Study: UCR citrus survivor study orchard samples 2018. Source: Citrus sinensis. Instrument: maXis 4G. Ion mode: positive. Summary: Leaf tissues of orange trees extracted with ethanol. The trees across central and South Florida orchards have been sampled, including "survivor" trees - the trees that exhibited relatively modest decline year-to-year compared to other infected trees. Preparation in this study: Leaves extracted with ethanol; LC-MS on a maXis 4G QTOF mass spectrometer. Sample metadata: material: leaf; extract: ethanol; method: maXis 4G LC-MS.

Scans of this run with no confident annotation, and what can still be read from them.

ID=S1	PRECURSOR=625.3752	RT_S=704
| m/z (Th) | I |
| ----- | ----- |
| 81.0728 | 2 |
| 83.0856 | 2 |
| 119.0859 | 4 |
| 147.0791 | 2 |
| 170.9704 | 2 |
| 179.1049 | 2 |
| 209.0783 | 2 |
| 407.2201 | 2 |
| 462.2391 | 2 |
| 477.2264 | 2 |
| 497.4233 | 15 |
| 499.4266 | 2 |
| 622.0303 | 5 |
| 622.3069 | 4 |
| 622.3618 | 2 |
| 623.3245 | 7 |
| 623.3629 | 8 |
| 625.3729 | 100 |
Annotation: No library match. No formula scored well. Low-mass fragments fit 119.0859 C9H11+, 83.0856 C6H11+.

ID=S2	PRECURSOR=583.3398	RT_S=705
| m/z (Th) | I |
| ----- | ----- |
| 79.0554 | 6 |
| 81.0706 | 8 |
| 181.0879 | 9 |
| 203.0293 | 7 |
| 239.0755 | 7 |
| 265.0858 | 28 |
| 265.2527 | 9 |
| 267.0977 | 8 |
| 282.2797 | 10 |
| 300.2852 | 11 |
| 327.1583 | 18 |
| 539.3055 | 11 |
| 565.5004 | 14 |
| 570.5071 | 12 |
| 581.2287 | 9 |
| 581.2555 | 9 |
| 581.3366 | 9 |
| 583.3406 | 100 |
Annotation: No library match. No formula scored well.

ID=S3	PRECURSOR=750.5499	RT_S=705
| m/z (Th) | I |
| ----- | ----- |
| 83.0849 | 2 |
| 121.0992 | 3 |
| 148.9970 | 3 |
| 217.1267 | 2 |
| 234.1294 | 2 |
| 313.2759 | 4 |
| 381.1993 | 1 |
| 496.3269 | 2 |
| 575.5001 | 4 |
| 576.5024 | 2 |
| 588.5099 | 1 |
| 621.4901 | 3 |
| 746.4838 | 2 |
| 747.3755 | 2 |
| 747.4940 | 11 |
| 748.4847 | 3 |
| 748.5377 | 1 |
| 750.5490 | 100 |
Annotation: Ion formula probably C41H77NNaO9+. This ion alone may not settle the call.

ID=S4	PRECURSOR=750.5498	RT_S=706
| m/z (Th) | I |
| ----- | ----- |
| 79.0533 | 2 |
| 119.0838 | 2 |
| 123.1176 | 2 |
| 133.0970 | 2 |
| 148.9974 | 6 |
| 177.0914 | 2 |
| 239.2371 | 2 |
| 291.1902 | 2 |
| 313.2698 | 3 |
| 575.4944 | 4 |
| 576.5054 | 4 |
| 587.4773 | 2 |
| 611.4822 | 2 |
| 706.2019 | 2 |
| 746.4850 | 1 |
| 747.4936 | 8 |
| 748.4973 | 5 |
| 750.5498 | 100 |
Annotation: Ion formula probably C41H77NNaO9+. This ion alone may not settle the call.

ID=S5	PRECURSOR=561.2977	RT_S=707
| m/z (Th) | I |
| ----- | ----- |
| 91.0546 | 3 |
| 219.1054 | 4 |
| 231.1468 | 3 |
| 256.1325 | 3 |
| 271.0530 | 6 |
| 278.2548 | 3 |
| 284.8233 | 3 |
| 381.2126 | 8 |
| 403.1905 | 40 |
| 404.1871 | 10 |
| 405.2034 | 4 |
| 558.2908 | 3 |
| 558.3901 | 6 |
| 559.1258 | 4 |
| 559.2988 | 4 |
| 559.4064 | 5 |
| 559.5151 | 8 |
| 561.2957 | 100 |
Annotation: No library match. No formula scored well. Low-mass fragments fit 91.0546 C7H7+.

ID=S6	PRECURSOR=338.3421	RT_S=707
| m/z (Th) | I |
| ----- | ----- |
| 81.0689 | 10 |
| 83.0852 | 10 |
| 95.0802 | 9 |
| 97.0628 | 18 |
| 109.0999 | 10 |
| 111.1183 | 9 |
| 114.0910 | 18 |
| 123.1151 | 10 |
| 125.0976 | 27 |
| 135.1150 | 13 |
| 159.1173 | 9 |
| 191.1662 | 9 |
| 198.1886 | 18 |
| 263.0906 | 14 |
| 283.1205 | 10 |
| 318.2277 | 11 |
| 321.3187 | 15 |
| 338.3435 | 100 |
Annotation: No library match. No formula scored well. Low-mass fragments fit 114.0910 C6H12NO+, 83.0852 C6H11+, 81.0689 C6H9+.

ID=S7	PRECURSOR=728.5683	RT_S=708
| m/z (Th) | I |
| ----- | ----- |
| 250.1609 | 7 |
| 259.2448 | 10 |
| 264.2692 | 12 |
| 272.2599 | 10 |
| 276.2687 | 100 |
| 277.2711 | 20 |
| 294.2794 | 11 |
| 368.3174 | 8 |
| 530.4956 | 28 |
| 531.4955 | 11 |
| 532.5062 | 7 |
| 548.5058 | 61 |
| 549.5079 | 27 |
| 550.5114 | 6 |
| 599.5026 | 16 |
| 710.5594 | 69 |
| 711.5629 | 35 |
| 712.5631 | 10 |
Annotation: Composition C41H78NO9+; not identified further. This scan alone may not settle the call.

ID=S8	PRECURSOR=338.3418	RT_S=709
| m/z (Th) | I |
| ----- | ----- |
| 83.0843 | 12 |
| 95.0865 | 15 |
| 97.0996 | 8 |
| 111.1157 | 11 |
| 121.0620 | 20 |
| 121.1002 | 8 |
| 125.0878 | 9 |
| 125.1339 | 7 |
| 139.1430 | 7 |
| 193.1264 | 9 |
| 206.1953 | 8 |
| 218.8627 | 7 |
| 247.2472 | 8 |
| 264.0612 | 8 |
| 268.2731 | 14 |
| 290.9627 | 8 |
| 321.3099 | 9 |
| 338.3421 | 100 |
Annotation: Ion formula probably C22H44NO+.
